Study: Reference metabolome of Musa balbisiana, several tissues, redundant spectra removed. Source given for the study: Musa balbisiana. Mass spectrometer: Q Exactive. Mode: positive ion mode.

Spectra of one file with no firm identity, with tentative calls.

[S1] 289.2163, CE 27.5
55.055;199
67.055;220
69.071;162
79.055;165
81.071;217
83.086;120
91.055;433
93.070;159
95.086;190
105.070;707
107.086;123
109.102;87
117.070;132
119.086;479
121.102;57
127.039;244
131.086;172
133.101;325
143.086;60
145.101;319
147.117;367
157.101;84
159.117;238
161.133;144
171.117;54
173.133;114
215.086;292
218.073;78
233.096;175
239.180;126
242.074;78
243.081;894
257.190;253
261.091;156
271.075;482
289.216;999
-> The ion is C19H29O2+.
Peaks: m/z 289.216 C19H29O2+ precursor; m/z 257.190 C18H25O+ loss of CH4O; m/z 239.180 C18H23+ loss of CH6O2; m/z 173.133 C13H17+; m/z 171.117 C13H15+; m/z 161.133 C12H17+; m/z 159.117 C12H15+; m/z 157.101 C12H13+; m/z 147.117 C11H15+; m/z 145.101 C11H13+; m/z 143.086 C11H11+; m/z 133.101 C10H13+; m/z 131.086 C10H11+; m/z 121.102 C9H13+; m/z 119.086 C9H11+; m/z 117.070 C9H9+; m/z 109.102 C8H13+; m/z 107.086 C8H11+; m/z 105.070 C8H9+; m/z 95.086 C7H11+; m/z 93.070 C7H9+; m/z 91.055 C7H7+; m/z 83.086 C6H11+; m/z 81.071 C6H9+; m/z 79.055 C6H7+; m/z 69.071 C5H9+; m/z 67.055 C5H7+; m/z 55.055 C4H7+

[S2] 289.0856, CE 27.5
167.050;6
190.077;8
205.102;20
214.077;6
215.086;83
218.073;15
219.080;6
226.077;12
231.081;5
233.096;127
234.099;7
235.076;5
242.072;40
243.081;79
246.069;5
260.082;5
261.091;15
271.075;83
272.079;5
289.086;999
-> C19H13O3+; most likely C19H12O3 as [M+H]+. No structure assigned.
Peaks: m/z 289.086 C19H13O3+ precursor; m/z 271.075 C19H11O2+ loss of H2O; m/z 261.091 C18H13O2+ loss of CO; m/z 243.081 C18H11O+ loss of CH2O2; m/z 242.072 C18H10O+•; m/z 233.096 C17H13O+ loss of C2O2; m/z 219.080 C16H11O+ loss of C3H2O2; m/z 218.073 C16H10O+•; m/z 215.086 C17H11+ loss of C2H2O3; m/z 205.102 C16H13+ loss of C3O3; m/z 167.050 C12H7O+

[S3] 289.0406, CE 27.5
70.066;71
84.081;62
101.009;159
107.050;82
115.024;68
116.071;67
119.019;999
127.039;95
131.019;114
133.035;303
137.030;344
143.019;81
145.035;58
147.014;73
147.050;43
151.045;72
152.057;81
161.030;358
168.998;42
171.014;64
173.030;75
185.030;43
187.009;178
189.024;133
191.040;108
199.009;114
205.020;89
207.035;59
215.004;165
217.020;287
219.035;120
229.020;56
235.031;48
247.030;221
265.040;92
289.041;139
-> Losses from the precursor: C2H2O to 247.030. Small ions: 84.081 C5H10N+, 70.066 C4H8N+.

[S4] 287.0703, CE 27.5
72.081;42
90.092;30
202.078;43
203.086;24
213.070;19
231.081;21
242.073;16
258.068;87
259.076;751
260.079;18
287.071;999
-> Tentative composition C19H11O3+.
Peaks: m/z 287.071 C19H11O3+ precursor; m/z 259.076 C18H11O2+ loss of CO; m/z 258.068 C18H10O2+•

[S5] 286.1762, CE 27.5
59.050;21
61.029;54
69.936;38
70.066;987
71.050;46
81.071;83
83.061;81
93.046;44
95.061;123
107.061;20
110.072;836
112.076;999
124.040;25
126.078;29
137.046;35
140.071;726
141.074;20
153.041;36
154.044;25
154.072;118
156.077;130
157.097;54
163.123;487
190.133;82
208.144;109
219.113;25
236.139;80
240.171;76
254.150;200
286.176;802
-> Tentative composition C13H24N3O4+.
Peaks: m/z 286.176 C13H24N3O4+ precursor; m/z 254.150 C12H20N3O3+ loss of CH4O; m/z 240.171 C12H22N3O2+ loss of CH2O2; m/z 236.139 C12H18N3O2+ loss of CH6O2; m/z 208.144 C11H18N3O+ loss of C2H6O3; m/z 190.133 C11H16N3+ loss of C2H8O4; m/z 163.123 C10H15N2+; m/z 157.097 C7H13N2O2+; m/z 156.077 C6H10N3O2+; m/z 140.071 C7H10NO2+; m/z 112.076 C6H10NO+; m/z 110.072 C5H8N3+; m/z 95.061 C5H7N2+; m/z 93.046 C5H5N2+; m/z 83.061 C4H7N2+; m/z 81.071 C6H9+; m/z 71.050 C4H7O+; m/z 70.066 C4H8N+; m/z 61.029 C2H5O2+

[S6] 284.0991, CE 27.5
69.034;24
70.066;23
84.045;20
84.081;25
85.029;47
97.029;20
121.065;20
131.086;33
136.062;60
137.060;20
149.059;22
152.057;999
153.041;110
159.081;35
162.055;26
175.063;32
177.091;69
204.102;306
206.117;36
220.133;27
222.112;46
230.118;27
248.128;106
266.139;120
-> Likely Guanosine, Nc1nc2c(ncn2C2OC(CO)C(O)C2O)c(=O)[nH]1 or a close isomer (C10H13N5O5, [M+H]+).
Peaks: m/z 153.041 C5H5N4O2+; m/z 152.057 C5H6N5O+; m/z 85.029 C4H5O2+
Ranked candidates for C10H13N5O5 [M+H]+: Guanosine, Nc1nc2c(ncn2C2OC(CO)C(O)C2O)c(=O)[nH]1: 0.17; O=c1[nH]c(NC2OCC(O)C(O)C2O)nc2nc[nH]c12: 0.07; Crotonoside, Nc1nc(O)nc2c1ncn2C1OC(CO)C(O)C1O: 0.05; not listed: 0.71

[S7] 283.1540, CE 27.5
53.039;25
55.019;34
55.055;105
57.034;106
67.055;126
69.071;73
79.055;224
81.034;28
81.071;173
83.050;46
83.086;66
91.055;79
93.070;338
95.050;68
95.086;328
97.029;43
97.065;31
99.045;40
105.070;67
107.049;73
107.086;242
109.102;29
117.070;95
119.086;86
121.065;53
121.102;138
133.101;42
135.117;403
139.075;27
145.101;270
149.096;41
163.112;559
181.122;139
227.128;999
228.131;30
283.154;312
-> C15H23O5+; most likely C15H22O5 as [M+H]+. No structure assigned.
Peaks: m/z 283.154 C15H23O5+ precursor; m/z 227.128 C12H19O4+ loss of C3H4O; m/z 181.122 C11H17O2+; m/z 163.112 C11H15O+; m/z 149.096 C10H13O+; m/z 145.101 C11H13+; m/z 135.117 C10H15+; m/z 133.101 C10H13+; m/z 121.102 C9H13+; m/z 121.065 C8H9O+; m/z 119.086 C9H11+; m/z 117.070 C9H9+; m/z 107.086 C8H11+; m/z 107.049 C7H7O+; m/z 105.070 C8H9+; m/z 99.045 C5H7O2+; m/z 97.029 C5H5O2+; m/z 95.086 C7H11+; m/z 95.050 C6H7O+; m/z 93.070 C7H9+; m/z 91.055 C7H7+; m/z 83.086 C6H11+; m/z 83.050 C5H7O+; m/z 81.071 C6H9+; m/z 79.055 C6H7+; m/z 69.071 C5H9+; m/z 67.055 C5H7+; m/z 57.034 C3H5O+; m/z 55.055 C4H7+

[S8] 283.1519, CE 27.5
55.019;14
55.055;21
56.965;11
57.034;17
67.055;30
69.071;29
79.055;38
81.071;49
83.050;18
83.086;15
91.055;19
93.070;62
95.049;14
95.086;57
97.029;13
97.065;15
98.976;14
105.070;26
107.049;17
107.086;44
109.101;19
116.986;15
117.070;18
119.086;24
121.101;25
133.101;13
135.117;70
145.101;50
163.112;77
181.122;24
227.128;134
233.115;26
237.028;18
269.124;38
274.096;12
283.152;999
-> Small ions: 145.101 C11H13+, 133.101 C10H13+, 121.101 C9H13+, 119.086 C9H11+, 117.070 C9H9+, 109.101 C8H13+, 107.086 C8H11+, 105.070 C8H9+, 97.065 C6H9O+, 95.086 C7H11+, 93.070 C7H9+, 91.055 C7H7+, 83.086 C6H11+, 83.050 C5H7O+, 81.071 C6H9+, 79.055 C6H7+. Ranked ion formulas (unconfirmed): C13H24NaO5+, score 0.10.
